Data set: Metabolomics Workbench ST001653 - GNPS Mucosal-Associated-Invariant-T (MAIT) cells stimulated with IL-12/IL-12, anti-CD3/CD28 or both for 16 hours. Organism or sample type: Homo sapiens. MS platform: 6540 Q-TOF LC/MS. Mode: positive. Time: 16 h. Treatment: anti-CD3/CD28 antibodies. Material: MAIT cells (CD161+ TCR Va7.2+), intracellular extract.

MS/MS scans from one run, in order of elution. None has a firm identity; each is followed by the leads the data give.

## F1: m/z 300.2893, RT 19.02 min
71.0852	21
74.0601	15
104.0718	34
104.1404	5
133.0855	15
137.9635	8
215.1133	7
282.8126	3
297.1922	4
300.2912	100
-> Not annotated.

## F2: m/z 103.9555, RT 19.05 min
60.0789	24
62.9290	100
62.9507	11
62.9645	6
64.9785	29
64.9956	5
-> Reads as inorganic or metal-containing ion.

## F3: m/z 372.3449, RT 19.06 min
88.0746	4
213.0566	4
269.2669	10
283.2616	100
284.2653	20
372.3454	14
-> Ranked ion formulas (unconfirmed): C22H46NO3+, score 0.30.

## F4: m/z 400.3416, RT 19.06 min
85.0281	45	C4H5O2+
111.1161	4	C8H15+
133.0847	4
221.9707	8
283.2622	100	C18H35O2+
284.2657	16
332.9306	4
400.3391	14	precursor
-> Composition C23H46NO4+; not identified further. This scan alone may not settle the call.

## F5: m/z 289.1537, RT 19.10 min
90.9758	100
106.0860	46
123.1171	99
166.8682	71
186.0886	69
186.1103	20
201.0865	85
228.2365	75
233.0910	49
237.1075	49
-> Ion formula probably C12H27NaO4P+. This scan alone may not settle the call. Much of the strong signal is not assigned to this ion.

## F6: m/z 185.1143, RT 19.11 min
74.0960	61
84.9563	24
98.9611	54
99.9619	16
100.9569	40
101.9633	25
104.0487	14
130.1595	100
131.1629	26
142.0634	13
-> No annotation.

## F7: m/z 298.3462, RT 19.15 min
71.0843	4	C5H11+
74.0962	31	C4H12N+
75.0994	2
89.0590	3
187.2296	2
252.9043	3
254.1768	1
298.3463	100	precursor
-> Composition C20H44N+; not identified further. Likely class: Organonitrogen compounds. This scan alone may not settle the call.

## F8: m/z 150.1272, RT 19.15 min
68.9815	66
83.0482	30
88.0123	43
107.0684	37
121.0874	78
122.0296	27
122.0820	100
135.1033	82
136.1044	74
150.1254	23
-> Composition C10H16N+; not identified further. This scan alone may not settle the call. Much of the strong signal is not assigned to this ion.

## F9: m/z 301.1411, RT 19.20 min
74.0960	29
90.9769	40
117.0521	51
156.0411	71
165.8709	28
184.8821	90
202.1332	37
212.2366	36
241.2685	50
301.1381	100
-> Ion formula probably C16H22NaO4+. This scan alone may not settle the call.

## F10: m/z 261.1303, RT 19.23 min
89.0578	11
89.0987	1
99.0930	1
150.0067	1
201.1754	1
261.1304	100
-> Ion formula probably C10H22NaO6+.

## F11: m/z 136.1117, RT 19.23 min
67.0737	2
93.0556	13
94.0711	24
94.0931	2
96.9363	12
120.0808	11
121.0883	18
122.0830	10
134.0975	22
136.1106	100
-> Composition C9H14N+; not identified further.

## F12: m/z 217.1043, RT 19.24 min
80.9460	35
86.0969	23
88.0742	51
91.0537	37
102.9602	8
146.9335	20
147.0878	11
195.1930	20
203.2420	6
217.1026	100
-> Unassigned.

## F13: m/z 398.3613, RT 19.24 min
83.0850	12	C6H11+
97.0998	7	C7H13+
189.1647	9
262.9187	12
277.0927	7
308.1999	6
309.2766	100	C20H37O2+ (loss of C4H11NO)
310.2802	33
311.2934	6	C20H39O2+ (loss of C4H9NO)
341.1107	7
-> Ion formula probably C24H48NO3+. This scan alone may not settle the call.

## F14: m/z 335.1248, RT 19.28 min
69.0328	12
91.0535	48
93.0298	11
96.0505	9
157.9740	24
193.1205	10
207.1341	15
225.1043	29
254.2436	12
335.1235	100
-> Ion formula probably C19H20NaO4+.

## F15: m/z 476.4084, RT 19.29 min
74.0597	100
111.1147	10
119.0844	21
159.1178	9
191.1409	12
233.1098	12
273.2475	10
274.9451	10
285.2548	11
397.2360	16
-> Unknown.
